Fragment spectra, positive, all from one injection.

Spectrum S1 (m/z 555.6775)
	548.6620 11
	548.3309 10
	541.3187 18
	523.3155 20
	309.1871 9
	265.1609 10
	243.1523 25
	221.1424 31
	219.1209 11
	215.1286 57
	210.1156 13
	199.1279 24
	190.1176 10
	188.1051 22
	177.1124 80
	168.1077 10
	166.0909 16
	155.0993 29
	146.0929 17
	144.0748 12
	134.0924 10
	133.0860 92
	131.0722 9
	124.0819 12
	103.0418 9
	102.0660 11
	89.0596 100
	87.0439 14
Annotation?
Low-mass fragments fit 89.0596 C4H9O2+, 87.0439 C4H7O2+. Possible markers: 89.0596 (polyethylene glycol unit). tR 231 s.

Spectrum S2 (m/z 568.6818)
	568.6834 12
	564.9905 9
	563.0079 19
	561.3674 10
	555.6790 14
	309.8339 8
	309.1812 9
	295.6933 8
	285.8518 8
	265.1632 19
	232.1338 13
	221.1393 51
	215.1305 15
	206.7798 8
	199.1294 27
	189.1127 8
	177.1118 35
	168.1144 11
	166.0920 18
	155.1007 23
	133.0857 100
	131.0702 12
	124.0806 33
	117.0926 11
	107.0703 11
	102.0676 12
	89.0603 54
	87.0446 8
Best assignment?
Low-mass fragments fit 131.0702 C6H11O3+, 107.0703 C4H11O3+, 89.0603 C4H9O2+, 87.0446 C4H7O2+. Possible markers: 89.0603 (polyethylene glycol unit). tR 231 s.

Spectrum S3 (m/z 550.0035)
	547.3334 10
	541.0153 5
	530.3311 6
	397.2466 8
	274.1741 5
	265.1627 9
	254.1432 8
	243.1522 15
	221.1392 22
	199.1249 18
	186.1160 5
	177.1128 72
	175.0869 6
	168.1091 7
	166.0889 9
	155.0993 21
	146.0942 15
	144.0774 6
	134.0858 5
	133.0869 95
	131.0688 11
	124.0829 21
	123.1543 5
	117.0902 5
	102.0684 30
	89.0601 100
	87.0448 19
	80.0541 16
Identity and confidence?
Low-mass fragments fit 89.0601 C4H9O2+, 87.0448 C4H7O2+. Possible markers: 89.0601 (polyethylene glycol unit). tR 231 s.

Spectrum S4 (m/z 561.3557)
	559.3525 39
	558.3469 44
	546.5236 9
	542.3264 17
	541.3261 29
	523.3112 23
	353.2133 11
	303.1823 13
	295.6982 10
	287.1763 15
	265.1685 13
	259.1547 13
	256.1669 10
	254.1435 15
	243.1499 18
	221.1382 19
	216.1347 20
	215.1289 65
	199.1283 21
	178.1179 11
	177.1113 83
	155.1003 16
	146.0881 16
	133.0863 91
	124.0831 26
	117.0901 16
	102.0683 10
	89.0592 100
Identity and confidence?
Low-mass fragments fit 89.0592 C4H9O2+. Possible markers: 89.0592 (polyethylene glycol unit). tR 231 s.

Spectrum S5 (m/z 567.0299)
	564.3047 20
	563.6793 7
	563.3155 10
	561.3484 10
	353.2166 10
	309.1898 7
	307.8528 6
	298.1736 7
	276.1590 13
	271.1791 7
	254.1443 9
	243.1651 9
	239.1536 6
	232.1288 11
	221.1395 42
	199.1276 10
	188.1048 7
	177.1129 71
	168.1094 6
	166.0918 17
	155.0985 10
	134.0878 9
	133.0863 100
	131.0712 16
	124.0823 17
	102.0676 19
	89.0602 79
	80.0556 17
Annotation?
Low-mass fragments fit 89.0602 C4H9O2+. Possible markers: 89.0602 (polyethylene glycol unit). tR 231 s.

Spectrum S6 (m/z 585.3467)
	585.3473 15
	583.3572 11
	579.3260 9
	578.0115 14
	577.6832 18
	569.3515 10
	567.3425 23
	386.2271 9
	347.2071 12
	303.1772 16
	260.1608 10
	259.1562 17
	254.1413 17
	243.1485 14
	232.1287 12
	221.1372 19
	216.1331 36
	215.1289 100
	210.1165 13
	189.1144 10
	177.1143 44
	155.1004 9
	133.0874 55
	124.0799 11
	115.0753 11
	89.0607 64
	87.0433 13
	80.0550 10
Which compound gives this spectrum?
Tentative composition C27H53O13+. A better scan would help confirm this. tR 232 s.

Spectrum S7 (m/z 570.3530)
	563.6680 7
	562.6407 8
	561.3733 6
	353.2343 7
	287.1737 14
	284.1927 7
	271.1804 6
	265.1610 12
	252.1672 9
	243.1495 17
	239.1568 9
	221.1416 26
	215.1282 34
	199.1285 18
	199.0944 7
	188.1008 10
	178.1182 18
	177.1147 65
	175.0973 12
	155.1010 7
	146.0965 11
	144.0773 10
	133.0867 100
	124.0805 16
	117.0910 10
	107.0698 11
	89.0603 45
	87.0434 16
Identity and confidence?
Tentative composition C30H53NO7P+. A better scan would help confirm this. tR 232 s.
Fragment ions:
- 87.0434: C4H7O2+
- 107.0698: C4H11O3+
- 117.0910: C6H13O2+
- 146.0965: C10H12N+
- 215.1282: C11H19O4+
- 221.1416: C13H19NO2+•

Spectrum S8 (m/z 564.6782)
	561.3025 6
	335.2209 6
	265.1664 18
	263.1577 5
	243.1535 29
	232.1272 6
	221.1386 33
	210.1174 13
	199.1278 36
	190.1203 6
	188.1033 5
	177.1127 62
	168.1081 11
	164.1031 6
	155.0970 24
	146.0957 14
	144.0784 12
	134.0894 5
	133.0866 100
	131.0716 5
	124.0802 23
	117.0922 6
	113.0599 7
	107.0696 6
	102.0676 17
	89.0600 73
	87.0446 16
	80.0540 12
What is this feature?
Low-mass fragments fit 146.0957 C10H12N+, 113.0599 C6H9O2+, 107.0696 C4H11O3+, 89.0600 C4H9O2+, 87.0446 C4H7O2+. Possible markers: 89.0600 (polyethylene glycol unit). tR 232 s.

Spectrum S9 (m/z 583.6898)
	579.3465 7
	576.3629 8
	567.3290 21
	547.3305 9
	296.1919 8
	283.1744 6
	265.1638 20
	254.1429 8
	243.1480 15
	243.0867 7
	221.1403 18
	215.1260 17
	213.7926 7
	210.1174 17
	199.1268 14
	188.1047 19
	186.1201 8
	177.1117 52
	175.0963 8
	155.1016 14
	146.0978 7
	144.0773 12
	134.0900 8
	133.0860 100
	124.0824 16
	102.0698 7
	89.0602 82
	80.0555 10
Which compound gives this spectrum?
Low-mass fragments fit 89.0602 C4H9O2+. Possible markers: 89.0602 (polyethylene glycol unit). tR 233 s.

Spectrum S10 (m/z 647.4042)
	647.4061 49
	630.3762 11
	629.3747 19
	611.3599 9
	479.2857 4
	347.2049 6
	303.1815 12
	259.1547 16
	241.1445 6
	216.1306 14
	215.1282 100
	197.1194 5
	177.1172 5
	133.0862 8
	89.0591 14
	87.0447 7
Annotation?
Mass differences fit NH3 to 630.3762. Low-mass fragments fit 89.0591 C4H9O2+, 87.0447 C4H7O2+. tR 233 s.

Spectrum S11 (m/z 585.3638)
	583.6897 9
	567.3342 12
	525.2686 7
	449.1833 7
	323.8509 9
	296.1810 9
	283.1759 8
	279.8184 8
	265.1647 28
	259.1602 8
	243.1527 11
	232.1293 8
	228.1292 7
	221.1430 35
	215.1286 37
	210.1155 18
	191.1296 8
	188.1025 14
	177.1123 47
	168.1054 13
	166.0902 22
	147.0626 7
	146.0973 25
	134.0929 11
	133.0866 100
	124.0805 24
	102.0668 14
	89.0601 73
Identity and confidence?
Low-mass fragments fit 89.0601 C4H9O2+. Possible markers: 89.0601 (polyethylene glycol unit). tR 233 s.

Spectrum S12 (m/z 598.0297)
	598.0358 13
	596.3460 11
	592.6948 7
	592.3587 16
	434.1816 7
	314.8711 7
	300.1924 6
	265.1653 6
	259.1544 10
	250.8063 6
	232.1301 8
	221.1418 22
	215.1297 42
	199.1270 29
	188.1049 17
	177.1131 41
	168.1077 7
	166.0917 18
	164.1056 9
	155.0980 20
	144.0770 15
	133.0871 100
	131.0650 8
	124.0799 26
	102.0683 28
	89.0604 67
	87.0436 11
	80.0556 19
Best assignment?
Low-mass fragments fit 89.0604 C4H9O2+, 87.0436 C4H7O2+. Possible markers: 89.0604 (polyethylene glycol unit). tR 234 s.

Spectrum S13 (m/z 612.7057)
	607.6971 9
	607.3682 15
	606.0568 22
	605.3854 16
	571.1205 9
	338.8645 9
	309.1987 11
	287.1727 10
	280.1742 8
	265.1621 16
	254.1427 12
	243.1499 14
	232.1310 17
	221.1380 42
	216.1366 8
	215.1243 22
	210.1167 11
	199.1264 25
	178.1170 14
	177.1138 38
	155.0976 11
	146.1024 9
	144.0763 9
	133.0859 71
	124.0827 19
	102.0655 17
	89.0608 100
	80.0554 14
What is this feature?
Low-mass fragments fit 144.0763 C5H10N3O2+, 102.0655 C3H8N3O+. tR 235 s.

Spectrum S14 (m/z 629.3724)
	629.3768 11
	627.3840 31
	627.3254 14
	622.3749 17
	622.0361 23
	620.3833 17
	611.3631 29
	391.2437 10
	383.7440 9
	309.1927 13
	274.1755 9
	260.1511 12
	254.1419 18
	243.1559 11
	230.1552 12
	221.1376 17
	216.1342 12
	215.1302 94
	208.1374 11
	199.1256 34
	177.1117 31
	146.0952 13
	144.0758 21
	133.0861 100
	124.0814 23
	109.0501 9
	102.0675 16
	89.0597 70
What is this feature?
Tentative composition C29H57O14+. A better scan would help confirm this. Some main peaks are unassigned, so the spectrum may be mixed. tR 235 s.

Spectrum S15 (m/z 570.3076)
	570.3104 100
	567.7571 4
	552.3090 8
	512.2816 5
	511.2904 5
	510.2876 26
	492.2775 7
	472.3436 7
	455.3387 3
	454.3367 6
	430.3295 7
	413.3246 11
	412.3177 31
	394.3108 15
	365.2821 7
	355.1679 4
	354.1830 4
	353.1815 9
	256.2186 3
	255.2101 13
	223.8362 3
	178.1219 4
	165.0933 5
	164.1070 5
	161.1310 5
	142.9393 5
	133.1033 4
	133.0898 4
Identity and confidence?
Ion C29H48NO8S+, likely [M+H]+ of C29H47NO8S; structure open. Class: Steroids and steroid derivatives. tR 235 s.
Fragment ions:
- 164.1070: C10H14NO+
- 165.0933: C7H17O2S+
- 178.1219: C11H16NO+
- 255.2101: C19H27+
- 256.2186: C19H28+•
- 353.1815: C18H27NO6+•
- 365.2821: C26H37O+
- 430.3295: C27H44NO3+
- 454.3367: C26H48NO3S+
- 472.3436: C29H46NO4+
- 492.2775: C27H42NO5S+
- 510.2876: C27H44NO6S+
- 512.2816: C27H44O7S+•
- 570.3104: precursor

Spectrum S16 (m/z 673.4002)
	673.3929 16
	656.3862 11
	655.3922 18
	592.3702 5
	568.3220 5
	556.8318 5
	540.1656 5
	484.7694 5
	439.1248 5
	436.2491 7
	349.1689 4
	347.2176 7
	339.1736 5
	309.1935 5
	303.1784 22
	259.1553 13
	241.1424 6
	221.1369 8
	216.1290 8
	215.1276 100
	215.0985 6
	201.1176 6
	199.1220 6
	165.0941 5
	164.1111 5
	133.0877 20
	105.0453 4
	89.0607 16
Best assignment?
Tentative composition C31H61O15+. A better scan would help confirm this. tR 236 s.
Fragment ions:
- 215.1276: C11H19O4+
- 221.1369: C10H21O5+
- 241.1424: C13H21O4+
- 303.1784: C15H27O6+
- 339.1736: C25H23O+
- 655.3922: C31H59O14+
- 673.3929: precursor
Ranked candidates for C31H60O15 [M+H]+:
- C#CCOCCOCCOCCOCCOCCOCCOCCOCCOCCOCCOCCOCCOCCOCCO (0.10)
- not listed (0.90)

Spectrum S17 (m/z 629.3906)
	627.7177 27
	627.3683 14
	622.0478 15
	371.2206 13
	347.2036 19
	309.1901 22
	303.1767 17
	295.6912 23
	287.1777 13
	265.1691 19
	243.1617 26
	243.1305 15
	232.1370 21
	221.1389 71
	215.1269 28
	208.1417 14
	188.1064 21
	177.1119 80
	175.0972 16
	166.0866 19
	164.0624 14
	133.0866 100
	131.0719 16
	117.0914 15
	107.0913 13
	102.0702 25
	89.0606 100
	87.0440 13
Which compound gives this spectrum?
Tentative composition C33H57O11+. This spectrum alone may not be enough to confirm it. tR 236 s.

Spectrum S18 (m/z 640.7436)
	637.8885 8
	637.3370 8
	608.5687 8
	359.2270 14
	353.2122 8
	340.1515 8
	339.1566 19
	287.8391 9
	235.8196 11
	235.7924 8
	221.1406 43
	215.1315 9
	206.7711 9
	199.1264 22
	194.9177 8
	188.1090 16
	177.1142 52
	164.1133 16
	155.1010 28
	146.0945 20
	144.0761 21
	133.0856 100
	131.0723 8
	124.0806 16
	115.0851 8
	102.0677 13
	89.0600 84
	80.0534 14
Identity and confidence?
Low-mass fragments fit 144.0761 C5H10N3O2+, 89.0600 C4H9O2+. Possible markers: 89.0600 (polyethylene glycol unit). tR 237 s.

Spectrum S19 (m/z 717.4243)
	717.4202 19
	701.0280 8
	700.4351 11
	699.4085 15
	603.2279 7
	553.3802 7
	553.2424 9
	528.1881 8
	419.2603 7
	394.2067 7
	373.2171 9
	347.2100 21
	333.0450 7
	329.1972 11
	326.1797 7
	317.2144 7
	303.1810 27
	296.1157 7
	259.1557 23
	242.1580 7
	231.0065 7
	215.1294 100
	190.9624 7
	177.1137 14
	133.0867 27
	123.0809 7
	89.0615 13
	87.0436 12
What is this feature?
The ion is C33H65O16+. A better scan would help confirm this. tR 238 s.

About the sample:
Sample origin: Homo sapiens
MS platform: maXis impact HD
Study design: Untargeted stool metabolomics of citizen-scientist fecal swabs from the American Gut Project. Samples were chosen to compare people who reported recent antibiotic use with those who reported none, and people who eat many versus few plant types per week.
Extract: 90% ethanol-water
Method: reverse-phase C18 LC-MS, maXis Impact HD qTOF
Material: stool (fecal swab)
Study: American Gut Phase 1 - Metabolomics
Tags: human, stool, fecal, metabolome
MassIVE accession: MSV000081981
